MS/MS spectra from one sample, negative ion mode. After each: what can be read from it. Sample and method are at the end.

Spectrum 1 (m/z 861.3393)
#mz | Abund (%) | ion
61.9881 | 2 | 
69.0344 | 2 | C4H5O-
71.0138 | 40 | C3H3O2-
72.9930 | 8 | C2HO3-
73.0293 | 3 | C3H5O2-
75.0087 | 20 | C2H3O3-
83.0138 | 2 | 
85.0294 | 38 | C4H5O2-
87.0087 | 13 | C3H3O3-
89.0245 | 12 | C3H5O3-
91.0398 | 2 | 
95.0138 | 9 | C5H3O2-
96.9601 | 6 | 
99.0088 | 15 | C4H3O3-
101.0247 | 3 | C4H5O3-
103.0039 | 4 | C3H3O4-
113.0244 | 47 | C5H5O3-
115.0033 | 2 | 
117.0192 | 3 | C4H5O4-
129.0190 | 3 | C5H5O4-
135.0447 | 3 | C8H7O2-
161.1334 | 25 | C12H17-
175.0244 | 3 | C6H7O6-
187.1125 | 16 | C13H15O-
191.0557 | 5 | C7H11O6-
205.0716 | 8 | C8H13O6-
205.1231 | 27 | C13H17O2-
207.0503 | 2 | 
249.0613 | 12 | C9H13O8-
267.0718 | 54 | C9H15O9-
393.1903 | 2 | 
399.1841 | 27 | 
400.1875 | 2 | 
437.1832 | 3 | C22H29O9-
481.1713 | 9 | C23H29O11-
861.3384 | 100 | C39H57O21- (precursor)
-> Ion formula probably C39H57O21-. (p = 0.57). CE 27.5.

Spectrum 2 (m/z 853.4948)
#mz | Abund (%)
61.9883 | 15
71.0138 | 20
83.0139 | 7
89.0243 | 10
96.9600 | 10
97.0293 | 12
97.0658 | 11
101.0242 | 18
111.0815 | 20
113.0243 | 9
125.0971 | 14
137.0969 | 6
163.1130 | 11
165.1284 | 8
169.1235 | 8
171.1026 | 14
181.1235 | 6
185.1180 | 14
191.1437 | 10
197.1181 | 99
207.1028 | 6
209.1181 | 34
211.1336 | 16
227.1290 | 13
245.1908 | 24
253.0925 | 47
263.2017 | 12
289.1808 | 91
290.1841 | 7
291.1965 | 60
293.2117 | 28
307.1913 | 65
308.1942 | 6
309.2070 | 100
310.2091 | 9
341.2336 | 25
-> Small ions: 171.1026 C9H15O3-, 169.1235 C10H17O2-, 165.1284 C11H17O-, 163.1130 C11H15O-, 125.0971 C8H13O-, 113.0243 C5H5O3-, 111.0815 C7H11O-, 101.0242 C4H5O3-, 97.0658 C6H9O-, 97.0293 C5H5O2-, 89.0243 C3H5O3-, 83.0139 C4H3O2-, 71.0138 C3H3O2-. Formula: undetermined. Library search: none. CE 27.5.

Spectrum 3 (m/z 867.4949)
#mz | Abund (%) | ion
61.9884 | 2 | 
71.0138 | 16 | C3H3O2-
73.0293 | 3 | 
85.0295 | 5 | C4H5O2-
87.0088 | 5 | C3H3O3-
89.0244 | 15 | C3H5O3-
97.0296 | 3 | 
101.0244 | 13 | C4H5O3-
113.0243 | 8 | C5H5O3-
119.0350 | 5 | C4H7O4-
125.0244 | 8 | C6H5O3-
127.1132 | 2 | 
143.0350 | 3 | 
161.0453 | 5 | C6H9O5-
171.1025 | 100 | C9H15O3-
172.1059 | 3 | 
179.0558 | 3 | 
235.0824 | 6 | C9H15O7-
255.2327 | 69 | C16H31O2-
256.2357 | 4 | 
287.0771 | 3 | 
295.2270 | 2 | 
305.0873 | 3 | 
379.1239 | 22 | 
397.1347 | 44 | C15H25O12-
398.1386 | 3 | 
415.1451 | 7 | 
551.2341 | 5 | C24H39O14-
569.2422 | 4 | 
635.3643 | 6 | C31H55O13-
653.3748 | 7 | C31H57O14-
793.5414 | 3 | 
-> Ion formula probably C42H75O18-. (p = 0.81). CE 27.5.

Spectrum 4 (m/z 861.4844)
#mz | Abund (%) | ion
61.9883 | 6 | 
68.9955 | 4 | 
69.0345 | 3 | 
71.0138 | 21 | C3H3O2-
73.0293 | 3 | 
81.0344 | 3 | 
83.0139 | 3 | C4H3O2-
85.0294 | 6 | C4H5O2-
87.0086 | 6 | C3H3O3-
89.0244 | 14 | C3H5O3-
97.0295 | 12 | C5H5O2-
99.0088 | 25 | C4H3O3-
101.0244 | 14 | C4H5O3-
109.0658 | 9 | C7H9O-
112.9857 | 5 | 
113.0246 | 7 | C5H5O3-
125.0244 | 8 | C6H5O3-
125.0973 | 7 | C8H13O-
131.0461 | 5 | 
161.0456 | 4 | C6H9O5-
163.1128 | 13 | C11H15O-
181.1233 | 16 | C11H17O2-
207.1023 | 66 | C12H15O3-
208.1058 | 3 | 
225.1130 | 79 | C12H17O4-
226.1160 | 4 | 
235.0820 | 5 | C9H15O7-
243.1233 | 23 | C12H19O5-
255.2327 | 81 | C16H31O2-
256.2363 | 6 | 
379.1230 | 4 | 
397.1339 | 24 | 
415.1433 | 5 | 
605.2446 | 18 | C27H41O15-
623.2532 | 8 | 
861.4844 | 100 | C43H73O17- (precursor)
-> Ion formula probably C43H73O17-. (p = 0.77). CE 27.5.

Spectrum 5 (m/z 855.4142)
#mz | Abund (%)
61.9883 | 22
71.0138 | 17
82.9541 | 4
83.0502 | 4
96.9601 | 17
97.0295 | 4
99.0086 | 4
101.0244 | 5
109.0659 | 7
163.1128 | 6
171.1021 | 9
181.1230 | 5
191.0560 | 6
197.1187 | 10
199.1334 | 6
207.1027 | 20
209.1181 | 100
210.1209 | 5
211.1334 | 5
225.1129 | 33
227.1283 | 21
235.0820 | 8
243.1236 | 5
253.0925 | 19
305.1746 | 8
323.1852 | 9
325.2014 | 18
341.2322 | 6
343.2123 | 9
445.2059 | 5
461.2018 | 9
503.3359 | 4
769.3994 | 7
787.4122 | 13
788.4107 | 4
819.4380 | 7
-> Small ions: 163.1128 C11H15O-, 109.0659 C7H9O-, 101.0244 C4H5O3-, 71.0138 C3H3O2-. Formula: undetermined. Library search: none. CE 27.5.

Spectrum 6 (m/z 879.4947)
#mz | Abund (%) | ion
61.9881 | 5 | 
71.0138 | 40 | C3H3O2-
73.0293 | 11 | C3H5O2-
85.0295 | 9 | C4H5O2-
87.0089 | 7 | C3H3O3-
89.0244 | 30 | C3H5O3-
97.0295 | 7 | C5H5O2-
99.0086 | 6 | C4H3O3-
101.0244 | 24 | C4H5O3-
109.0659 | 10 | C7H9O-
113.0242 | 15 | C5H5O3-
119.0349 | 6 | C4H7O4-
125.0243 | 10 | C6H5O3-
143.0348 | 6 | C6H7O4-
161.0457 | 5 | C6H9O5-
163.1124 | 8 | C11H15O-
171.1027 | 36 | C9H15O3-
181.1235 | 5 | C11H17O2-
197.1184 | 5 | C11H17O3-
199.0974 | 17 | C10H15O4-
201.1128 | 12 | C10H17O4-
207.1024 | 38 | C12H15O3-
215.1292 | 5 | C11H19O4-
225.1129 | 41 | C12H17O4-
235.0825 | 7 | C9H15O7-
243.1232 | 7 | 
255.2328 | 100 | C16H31O2-
256.2366 | 9 | 
379.1229 | 13 | 
397.1347 | 54 | C15H25O12-
398.1380 | 5 | 
415.1459 | 14 | C15H27O13-
653.3773 | 8 | C31H57O14-
835.4694 | 20 | C41H71O17- (loss of C2H4O)
861.4849 | 26 | C43H73O17- (loss of H2O)
879.4911 | 44 | C43H75O18- (precursor)
-> Ion C43H75O18-, likely [M-H]- of C43H76O18; structure open. (p = 0.88). CE 27.5.

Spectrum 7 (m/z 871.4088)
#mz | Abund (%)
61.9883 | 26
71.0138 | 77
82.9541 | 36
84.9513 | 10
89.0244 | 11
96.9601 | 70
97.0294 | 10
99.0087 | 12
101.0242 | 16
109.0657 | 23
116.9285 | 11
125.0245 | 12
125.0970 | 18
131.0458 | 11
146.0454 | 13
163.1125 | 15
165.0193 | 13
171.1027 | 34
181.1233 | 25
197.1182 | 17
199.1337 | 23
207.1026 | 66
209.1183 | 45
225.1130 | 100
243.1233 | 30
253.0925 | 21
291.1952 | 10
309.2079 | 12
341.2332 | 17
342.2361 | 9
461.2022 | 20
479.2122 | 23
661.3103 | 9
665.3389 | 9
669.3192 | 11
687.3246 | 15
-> Small ions: 171.1027 C9H15O3-, 125.0970 C8H13O-, 125.0245 C6H5O3-, 109.0657 C7H9O-, 101.0242 C4H5O3-, 99.0087 C4H3O3-, 97.0294 C5H5O2-, 89.0244 C3H5O3-, 71.0138 C3H3O2-. Formula: undetermined. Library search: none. CE 27.5.

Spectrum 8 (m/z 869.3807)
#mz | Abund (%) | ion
71.0138 | 33 | C3H3O2-
73.0294 | 12 | C3H5O2-
83.0138 | 5 | C4H3O2-
85.0295 | 20 | C4H5O2-
87.0086 | 3 | 
89.0244 | 2 | 
93.0345 | 6 | C6H5O-
96.9599 | 4 | 
99.0087 | 5 | C4H3O3-
101.0244 | 29 | C4H5O3-
113.0245 | 14 | C5H5O3-
135.0453 | 5 | C8H7O2-
143.0349 | 2 | 
159.0302 | 4 | 
161.0456 | 20 | C6H9O5-
173.0451 | 7 | C7H9O5-
179.0349 | 3 | 
191.0561 | 26 | C7H11O6-
233.0662 | 2 | 
269.1030 | 38 | C13H17O6-
270.1058 | 2 | 
311.1135 | 56 | C15H19O7-
312.1166 | 3 | 
351.2173 | 100 | C20H31O5-
352.2200 | 8 | 
353.0882 | 2 | 
355.1028 | 3 | 
677.1520 | 2 | 
707.1840 | 5 | 
-> Ion formula probably C42H61O19-. (p = 0.80). CE 27.5.

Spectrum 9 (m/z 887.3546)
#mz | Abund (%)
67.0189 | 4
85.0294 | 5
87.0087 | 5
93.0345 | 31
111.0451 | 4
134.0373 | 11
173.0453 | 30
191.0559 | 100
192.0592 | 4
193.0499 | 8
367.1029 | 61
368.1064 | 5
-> Small ions: 93.0345 C6H5O-, 87.0087 C3H3O3-. Possible markers: 93.0345 (phenolate). Formula: undetermined. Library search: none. CE 27.5.

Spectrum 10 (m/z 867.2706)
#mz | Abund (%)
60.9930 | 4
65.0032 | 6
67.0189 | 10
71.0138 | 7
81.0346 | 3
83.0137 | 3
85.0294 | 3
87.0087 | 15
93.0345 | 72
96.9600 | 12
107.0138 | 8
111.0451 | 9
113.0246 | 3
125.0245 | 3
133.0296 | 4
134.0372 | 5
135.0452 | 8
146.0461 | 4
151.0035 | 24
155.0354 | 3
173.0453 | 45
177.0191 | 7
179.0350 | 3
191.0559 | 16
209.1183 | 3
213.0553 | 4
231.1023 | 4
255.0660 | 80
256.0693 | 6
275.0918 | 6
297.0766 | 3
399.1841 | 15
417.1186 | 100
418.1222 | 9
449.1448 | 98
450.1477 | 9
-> Small ions: 111.0451 C6H7O2-, 93.0345 C6H5O-, 87.0087 C3H3O3-, 71.0138 C3H3O2-, 67.0189 C4H3O-. Possible markers: 93.0345 (phenolate). Formula: undetermined. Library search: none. CE 27.5.

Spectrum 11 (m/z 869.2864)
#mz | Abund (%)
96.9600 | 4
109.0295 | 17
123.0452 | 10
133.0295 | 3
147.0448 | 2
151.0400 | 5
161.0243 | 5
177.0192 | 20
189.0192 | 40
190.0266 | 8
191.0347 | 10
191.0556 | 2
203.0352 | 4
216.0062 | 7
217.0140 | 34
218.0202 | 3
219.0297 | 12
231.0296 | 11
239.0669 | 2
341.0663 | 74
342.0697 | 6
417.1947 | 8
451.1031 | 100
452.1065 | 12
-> Small ions: 123.0452 C7H7O2-, 109.0295 C6H5O2-. Formula: undetermined. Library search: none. CE 27.5.

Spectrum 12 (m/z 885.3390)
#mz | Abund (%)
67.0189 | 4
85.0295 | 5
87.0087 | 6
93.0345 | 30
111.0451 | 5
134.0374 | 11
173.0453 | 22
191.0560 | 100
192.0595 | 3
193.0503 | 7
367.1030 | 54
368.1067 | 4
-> Small ions: 93.0345 C6H5O-, 87.0087 C3H3O3-. Possible markers: 93.0345 (phenolate). Formula: undetermined. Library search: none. CE 27.5.

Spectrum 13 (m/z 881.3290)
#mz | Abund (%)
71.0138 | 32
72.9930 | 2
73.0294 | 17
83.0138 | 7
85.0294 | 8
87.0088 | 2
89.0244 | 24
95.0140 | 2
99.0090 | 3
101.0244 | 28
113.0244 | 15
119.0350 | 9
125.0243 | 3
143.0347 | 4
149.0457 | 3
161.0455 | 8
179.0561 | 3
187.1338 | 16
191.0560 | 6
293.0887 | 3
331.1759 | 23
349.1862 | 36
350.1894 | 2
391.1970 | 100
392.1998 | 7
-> Small ions: 119.0350 C4H7O4-, 113.0244 C5H5O3-, 101.0244 C4H5O3-, 89.0244 C3H5O3-, 85.0294 C4H5O2-, 83.0138 C4H3O2-, 73.0294 C3H5O2-, 71.0138 C3H3O2-. Possible markers: 89.0244 (lactate). Formula: undetermined. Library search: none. CE 27.5.

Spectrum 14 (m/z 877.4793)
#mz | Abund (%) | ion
69.0344 | 3 | C4H5O-
71.0138 | 15 | C3H3O2-
71.0500 | 2 | 
72.9930 | 1 | 
73.0294 | 2 | 
83.0136 | 2 | 
85.0296 | 4 | C4H5O2-
87.0086 | 2 | 
89.0243 | 10 | C3H5O3-
97.0293 | 2 | 
99.0087 | 1 | 
101.0244 | 10 | C4H5O3-
111.0450 | 1 | 
113.0245 | 4 | C5H5O3-
119.0346 | 2 | 
123.0813 | 1 | 
125.0242 | 3 | C6H5O3-
125.0970 | 2 | 
151.1123 | 1 | 
161.0450 | 2 | 
161.0968 | 2 | C11H13O-
179.1073 | 4 | C11H15O2-
197.1180 | 58 | C11H17O3-
198.1212 | 2 | 
205.0868 | 1 | 
221.0662 | 2 | 
223.0970 | 3 | C12H15O4-
241.1080 | 3 | C12H17O5-
255.2326 | 33 | C16H31O2-
256.2361 | 2 | 
293.2122 | 1 | 
397.1338 | 3 | 
415.1432 | 1 | 
859.4693 | 1 | 
877.4790 | 100 | C43H73O18- (precursor)
-> Ion formula probably C43H73O18-. (p = 0.59). CE 27.5.

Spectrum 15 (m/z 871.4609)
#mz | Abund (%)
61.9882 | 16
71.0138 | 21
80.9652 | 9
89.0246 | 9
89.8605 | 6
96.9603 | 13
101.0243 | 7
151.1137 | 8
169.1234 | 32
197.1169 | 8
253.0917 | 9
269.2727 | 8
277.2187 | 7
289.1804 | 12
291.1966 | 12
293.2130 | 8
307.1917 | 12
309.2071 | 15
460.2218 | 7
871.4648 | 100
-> Small ions: 169.1234 C10H17O2-, 101.0243 C4H5O3-, 89.0246 C3H5O3-, 71.0138 C3H3O2-. Possible markers: 89.0246 (lactate). Formula: undetermined. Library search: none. CE 27.5.

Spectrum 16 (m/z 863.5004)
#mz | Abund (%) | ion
71.0138 | 17 | C3H3O2-
73.0295 | 2 | 
81.0346 | 2 | 
83.0502 | 5 | C5H7O-
85.0295 | 4 | C4H5O2-
87.0087 | 4 | 
89.0244 | 13 | C3H5O3-
97.0295 | 3 | 
101.0244 | 12 | C4H5O3-
113.0245 | 7 | C5H5O3-
119.0349 | 3 | 
125.0244 | 6 | C6H5O3-
143.0350 | 2 | 
161.0456 | 4 | 
163.1129 | 4 | 
165.1284 | 2 | 
179.0560 | 3 | 
209.1181 | 100 | C12H17O3-
210.1216 | 5 | 
227.1287 | 12 | C12H19O4-
235.0821 | 5 | C9H15O7-
255.2328 | 58 | C16H31O2-
256.2360 | 5 | 
305.0876 | 2 | 
379.1241 | 9 | C15H23O11-
397.1347 | 42 | C15H25O12-
398.1380 | 3 | 
415.1457 | 8 | C15H27O13-
653.3746 | 2 | 
-> Ion formula probably C43H75O17-. (p = 0.62). CE 27.5.

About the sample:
Organism listed for the study: Coffea arabica
MS platform: Q Exactive
Project: Reference metabolome of Coffea arabica, several tissues, redundant spectra removed
